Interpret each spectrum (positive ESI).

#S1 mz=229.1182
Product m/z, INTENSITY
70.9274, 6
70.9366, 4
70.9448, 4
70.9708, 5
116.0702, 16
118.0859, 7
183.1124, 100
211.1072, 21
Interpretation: Likely formula C10H16N2O4 ([M+H]+, ion C10H17N2O4+). A better scan would help confirm this. Observed at 230 s.
Assigned peaks: 116.0702: C5H10NO2+; 118.0859: C5H12NO2+; 183.1124: C9H15N2O2+ (loss of CH2O2); 211.1072: C10H15N2O3+ (loss of H2O)

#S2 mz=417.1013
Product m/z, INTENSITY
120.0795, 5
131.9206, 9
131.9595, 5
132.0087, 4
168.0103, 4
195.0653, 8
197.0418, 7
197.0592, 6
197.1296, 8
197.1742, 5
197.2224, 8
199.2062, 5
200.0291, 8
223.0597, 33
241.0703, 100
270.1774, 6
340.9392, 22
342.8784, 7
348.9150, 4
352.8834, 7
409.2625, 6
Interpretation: Tentative composition C17H21O12+. A better scan would help confirm this. Observed at 231 s.
Assigned peaks: 195.0653: C10H11O4+; 197.0592: C13H9O2+; 223.0597: C11H11O5+; 241.0703: C11H13O6+

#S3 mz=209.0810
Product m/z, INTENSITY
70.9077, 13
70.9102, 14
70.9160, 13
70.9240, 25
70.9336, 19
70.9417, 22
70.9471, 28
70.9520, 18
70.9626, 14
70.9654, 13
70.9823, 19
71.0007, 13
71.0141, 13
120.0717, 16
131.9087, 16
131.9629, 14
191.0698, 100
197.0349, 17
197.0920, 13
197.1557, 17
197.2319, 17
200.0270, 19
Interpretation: Tentative composition C11H13O4+. Much of the strong signal is not assigned to this ion. Observed at 237 s.

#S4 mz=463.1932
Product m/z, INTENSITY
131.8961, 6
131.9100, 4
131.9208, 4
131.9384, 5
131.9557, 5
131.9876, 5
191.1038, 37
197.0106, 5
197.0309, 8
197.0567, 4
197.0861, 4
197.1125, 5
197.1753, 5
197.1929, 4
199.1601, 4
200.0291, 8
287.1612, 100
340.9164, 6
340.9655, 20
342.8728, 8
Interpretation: Tentative composition C22H32NaO9+. Observed at 254 s.
Assigned peaks: 191.1038: C10H16NaO2+; 197.0567: C11H10NaO2+; 287.1612: C16H24NaO3+

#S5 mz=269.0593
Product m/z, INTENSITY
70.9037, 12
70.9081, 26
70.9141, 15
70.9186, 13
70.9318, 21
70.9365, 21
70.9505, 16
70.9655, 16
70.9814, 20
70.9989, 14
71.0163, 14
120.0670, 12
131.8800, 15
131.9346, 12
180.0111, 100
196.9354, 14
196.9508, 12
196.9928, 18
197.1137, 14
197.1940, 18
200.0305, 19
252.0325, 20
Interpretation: Tentative composition C11H13N2O4S+. A better scan would help confirm this. Much of the strong signal is not assigned to this ion. Observed at 262 s.

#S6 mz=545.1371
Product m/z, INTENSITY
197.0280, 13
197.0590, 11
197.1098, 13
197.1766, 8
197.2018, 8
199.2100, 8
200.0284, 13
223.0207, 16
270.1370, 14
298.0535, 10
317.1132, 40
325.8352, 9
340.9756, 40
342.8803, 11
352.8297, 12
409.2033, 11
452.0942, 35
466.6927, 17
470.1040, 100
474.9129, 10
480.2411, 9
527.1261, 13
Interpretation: Likely formula C21H28N4O9S2 ([M+H]+, ion C21H29N4O9S2+). A better scan would help confirm this. Observed at 272 s.
Structure candidates for C21H28N4O9S2 [M+H]+, most likely first: NC(CSSCC(NC(=O)CCC(NC(=O)Cc1ccccc1)C(=O)O)C(=O)NCC(=O)O)C(=O)O (in silico): 12%; none of these: 88%
Assigned peaks: 197.0280: C5H9O8+; 197.1098: C10H17N2S+; 340.9756: C11H7N3O6S2+•; 452.0942: C19H22N3O6S2+ (loss of C2H7NO3); 470.1040: C19H24N3O7S2+ (loss of C2H5NO2); 527.1261: C21H27N4O8S2+ (loss of H2O)

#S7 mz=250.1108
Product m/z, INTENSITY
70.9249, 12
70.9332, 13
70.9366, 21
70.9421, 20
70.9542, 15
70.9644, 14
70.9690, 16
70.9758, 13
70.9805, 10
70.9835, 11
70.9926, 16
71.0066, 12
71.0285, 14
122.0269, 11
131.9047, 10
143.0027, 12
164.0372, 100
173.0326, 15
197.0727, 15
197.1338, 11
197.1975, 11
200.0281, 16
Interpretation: Tentative composition C10H20NO4S+. A better scan would help confirm this. Much of the strong signal is not assigned to this ion. Observed at 273 s.

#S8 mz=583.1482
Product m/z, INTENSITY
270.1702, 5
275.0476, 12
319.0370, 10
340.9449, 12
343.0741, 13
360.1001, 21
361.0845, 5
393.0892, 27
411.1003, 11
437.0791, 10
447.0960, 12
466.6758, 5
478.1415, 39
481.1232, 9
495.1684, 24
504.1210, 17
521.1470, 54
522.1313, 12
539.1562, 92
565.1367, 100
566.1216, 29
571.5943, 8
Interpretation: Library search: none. Formula candidates: C27H27N4O9S+ (score 0.26, explains 93%). Losses from the precursor: NH3 to 566.1216, H2O to 565.1367, CO2 to 539.1562. Observed at 289 s.

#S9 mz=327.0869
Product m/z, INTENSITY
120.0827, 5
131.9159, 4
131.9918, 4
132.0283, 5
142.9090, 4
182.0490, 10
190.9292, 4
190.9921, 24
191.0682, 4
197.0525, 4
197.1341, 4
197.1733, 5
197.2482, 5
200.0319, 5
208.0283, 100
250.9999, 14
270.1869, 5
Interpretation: Tentative composition C11H15N6O4S+. Observed at 294 s.
Structure candidates for C11H14N6O4S [M+H]+, most likely first: CSc1nc(NC(=O)NC(C(=O)O)C(C)O)c2[nH]cnc2n1: 38%; none of these: 62%
Assigned peaks: 132.0283: C4H6NO4+; 182.0490: C6H8N5S+; 208.0283: C7H6N5OS+; 250.9999: C9H5N3O4S+•

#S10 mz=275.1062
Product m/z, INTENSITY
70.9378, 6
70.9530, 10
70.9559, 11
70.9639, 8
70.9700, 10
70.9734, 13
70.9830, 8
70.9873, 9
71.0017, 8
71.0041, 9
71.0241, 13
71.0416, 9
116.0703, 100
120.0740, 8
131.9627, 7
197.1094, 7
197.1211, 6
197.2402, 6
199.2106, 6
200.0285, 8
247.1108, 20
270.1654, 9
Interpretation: Likely formula C11H18N2O4S ([M+H]+, ion C11H19N2O4S+). Likely class: Carboxylic acids and derivatives. A better scan would help confirm this. Observed at 304 s.
Structure candidates for C11H18N2O4S [M+H]+, most likely first: CSCCC(NC=O)C(=O)N1CCCC1C(=O)O (in silico): 14%; none of these: 86%
Assigned peaks: 71.0241: C2H3N2O+; 116.0703: C5H10NO2+; 197.1094: C10H17N2S+ (loss of CH2O4); 247.1108: C10H19N2O3S+ (loss of CO)

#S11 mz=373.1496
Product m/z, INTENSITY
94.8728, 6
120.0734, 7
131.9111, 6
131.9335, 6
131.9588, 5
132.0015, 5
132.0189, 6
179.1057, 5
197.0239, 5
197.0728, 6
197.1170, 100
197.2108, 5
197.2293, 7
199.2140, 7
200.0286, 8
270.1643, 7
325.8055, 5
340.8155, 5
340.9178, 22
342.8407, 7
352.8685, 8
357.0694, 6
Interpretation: Tentative composition C17H25O9+. Observed at 311 s.
Assigned peaks: 179.1057: C11H15O2+; 197.1170: C11H17O3+

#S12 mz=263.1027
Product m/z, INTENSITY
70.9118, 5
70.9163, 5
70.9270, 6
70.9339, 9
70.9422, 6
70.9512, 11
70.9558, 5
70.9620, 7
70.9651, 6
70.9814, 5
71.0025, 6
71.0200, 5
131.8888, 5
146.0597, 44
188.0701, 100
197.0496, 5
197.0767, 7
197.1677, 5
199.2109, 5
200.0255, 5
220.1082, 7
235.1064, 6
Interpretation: Likely Konbamidin, O=C(O)CNC(Cc1c[nH]c2ccccc12)C(=O)O or a close isomer (C13H14N2O4, [M+H]+). Observed at 313 s.
Structure candidates for C13H14N2O4 [M+H]+, most likely first: Konbamidin, O=C(O)CNC(Cc1c[nH]c2ccccc12)C(=O)O: 43%; none of these: 57%
Assigned peaks: 146.0597: C9H8NO+; 188.0701: C11H10NO2+ (loss of C2H5NO2); 235.1064: C12H15N2O3+ (loss of CO)

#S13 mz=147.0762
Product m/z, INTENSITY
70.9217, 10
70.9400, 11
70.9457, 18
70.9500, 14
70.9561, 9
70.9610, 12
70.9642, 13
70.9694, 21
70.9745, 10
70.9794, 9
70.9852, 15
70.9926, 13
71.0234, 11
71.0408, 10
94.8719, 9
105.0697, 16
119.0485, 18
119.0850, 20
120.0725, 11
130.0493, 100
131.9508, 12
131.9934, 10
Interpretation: Ion formula C5H11N2O3+; adduct and structure open. Much of the strong signal is not assigned to this ion. Observed at 322 s.

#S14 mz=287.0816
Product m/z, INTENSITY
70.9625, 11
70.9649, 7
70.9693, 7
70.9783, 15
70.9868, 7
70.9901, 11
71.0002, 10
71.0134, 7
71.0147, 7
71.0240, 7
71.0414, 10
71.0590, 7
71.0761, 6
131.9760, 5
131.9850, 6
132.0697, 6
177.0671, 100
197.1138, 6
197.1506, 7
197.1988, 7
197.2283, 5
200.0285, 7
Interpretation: Tentative composition C9H21O6P2+. A better scan would help confirm this. Observed at 325 s.
Structure candidates for C9H20O6P2 [M+H]+, most likely first: CCC1(COP(C)(=O)OC)COP(C)(=O)OC1: 24%; none of these: 76%
Assigned peaks: 71.0134: C3H3O2+; 177.0671: C7H14O3P+

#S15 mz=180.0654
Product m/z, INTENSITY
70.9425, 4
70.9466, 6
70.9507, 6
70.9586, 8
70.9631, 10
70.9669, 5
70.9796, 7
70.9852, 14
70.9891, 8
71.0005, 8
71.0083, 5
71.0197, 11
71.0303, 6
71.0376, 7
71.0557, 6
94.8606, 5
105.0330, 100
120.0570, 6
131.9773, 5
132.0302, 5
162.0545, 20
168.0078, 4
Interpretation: Tentatively Hippuric acid, O=C(O)CNC(=O)c1ccccc1 or a related isomer (C9H9NO3, [M+H]+). Likely class: Benzene and substituted derivatives. Observed at 341 s.
Structure candidates for C9H9NO3 [M+H]+, most likely first: Hippuric acid, O=C(O)CNC(=O)c1ccccc1: 21%; none of these: 79%
Assigned peaks: 105.0330: C7H5O+ (loss of C2H5NO2); 162.0545: C9H8NO2+ (loss of H2O)

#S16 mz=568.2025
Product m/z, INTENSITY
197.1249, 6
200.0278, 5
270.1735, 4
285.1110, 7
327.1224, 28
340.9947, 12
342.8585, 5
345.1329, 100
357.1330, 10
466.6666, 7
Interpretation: Likely formula C26H30O13 ([M+NH4]+, ion C26H34NO13+). A better scan would help confirm this. Observed at 348 s.
Assigned peaks: 285.1110: C17H17O4+; 327.1224: C19H19O5+; 345.1329: C19H21O6+; 357.1330: C20H21O6+

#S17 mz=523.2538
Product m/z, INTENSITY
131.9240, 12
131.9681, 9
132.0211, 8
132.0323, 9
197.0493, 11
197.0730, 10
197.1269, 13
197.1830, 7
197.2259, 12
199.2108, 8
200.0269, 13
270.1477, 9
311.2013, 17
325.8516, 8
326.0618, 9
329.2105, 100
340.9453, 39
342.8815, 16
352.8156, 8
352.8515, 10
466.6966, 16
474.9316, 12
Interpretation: Tentative composition C27H39O10+. Observed at 376 s.

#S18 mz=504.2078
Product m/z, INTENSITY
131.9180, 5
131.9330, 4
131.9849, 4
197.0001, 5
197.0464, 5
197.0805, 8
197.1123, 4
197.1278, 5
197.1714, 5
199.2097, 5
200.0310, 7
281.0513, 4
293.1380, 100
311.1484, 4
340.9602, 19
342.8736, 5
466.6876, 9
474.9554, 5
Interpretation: Likely formula C22H30O12 ([M+NH4]+, ion C22H34NO12+). A better scan would help confirm this. Observed at 384 s.
Assigned peaks: 197.0805: C10H13O4+; 293.1380: C16H21O5+; 311.1484: C16H23O6+

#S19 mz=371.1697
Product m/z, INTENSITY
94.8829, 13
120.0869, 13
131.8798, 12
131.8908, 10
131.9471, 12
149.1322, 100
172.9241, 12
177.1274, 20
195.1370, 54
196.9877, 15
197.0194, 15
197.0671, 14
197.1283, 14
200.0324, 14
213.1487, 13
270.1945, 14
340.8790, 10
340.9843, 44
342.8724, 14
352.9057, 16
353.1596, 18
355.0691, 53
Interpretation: Ion formula C18H27O8+; adduct and structure open. Much of the strong signal is not assigned to this ion. Observed at 387 s.

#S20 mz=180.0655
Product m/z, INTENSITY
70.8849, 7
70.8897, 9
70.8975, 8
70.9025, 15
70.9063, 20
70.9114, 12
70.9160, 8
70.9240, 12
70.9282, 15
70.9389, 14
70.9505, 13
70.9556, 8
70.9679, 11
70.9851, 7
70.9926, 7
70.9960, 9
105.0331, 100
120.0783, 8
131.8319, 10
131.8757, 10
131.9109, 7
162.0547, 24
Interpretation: [M+H]+ of C9H9NO3; best candidate, uncertain: Hippuric acid, O=C(O)CNC(=O)c1ccccc1. Observed at 390 s.
Structure candidates for C9H9NO3 [M+H]+, most likely first: Hippuric acid, O=C(O)CNC(=O)c1ccccc1: 56%; none of these: 44%
Assigned peaks: 105.0331: C7H5O+ (loss of C2H5NO2); 162.0547: C9H8NO2+ (loss of H2O)

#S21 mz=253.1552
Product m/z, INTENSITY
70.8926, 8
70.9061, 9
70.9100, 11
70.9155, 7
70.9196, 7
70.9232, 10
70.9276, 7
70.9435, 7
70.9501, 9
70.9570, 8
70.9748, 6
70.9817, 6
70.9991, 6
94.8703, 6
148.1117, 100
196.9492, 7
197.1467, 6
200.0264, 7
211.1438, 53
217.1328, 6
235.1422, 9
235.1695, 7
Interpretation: Tentative composition C13H21N2O3+. A better scan would help confirm this. Observed at 405 s.
Assigned peaks: 148.1117: C10H14N+; 211.1438: C11H19N2O2+ (loss of C2H2O); 217.1328: C13H17N2O+ (loss of 2 H2O)

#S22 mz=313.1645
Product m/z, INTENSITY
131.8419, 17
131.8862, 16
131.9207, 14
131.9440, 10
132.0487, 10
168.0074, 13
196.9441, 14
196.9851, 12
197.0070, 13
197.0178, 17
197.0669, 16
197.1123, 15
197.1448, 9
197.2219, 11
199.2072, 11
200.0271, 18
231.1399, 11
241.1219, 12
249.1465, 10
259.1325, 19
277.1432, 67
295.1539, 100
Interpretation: Likely formula C16H24O6 ([M+H]+, ion C16H25O6+). Observed at 406 s.

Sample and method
Sample origin: Homo sapiens
Instrument: LTQ Orbitrap
Sample: time: 60 min; treatment: bilberry (Vaccinium myrtillus) supplement; method: positive ionization, DDA, LTQ Orbitrap; material: urine
Dataset: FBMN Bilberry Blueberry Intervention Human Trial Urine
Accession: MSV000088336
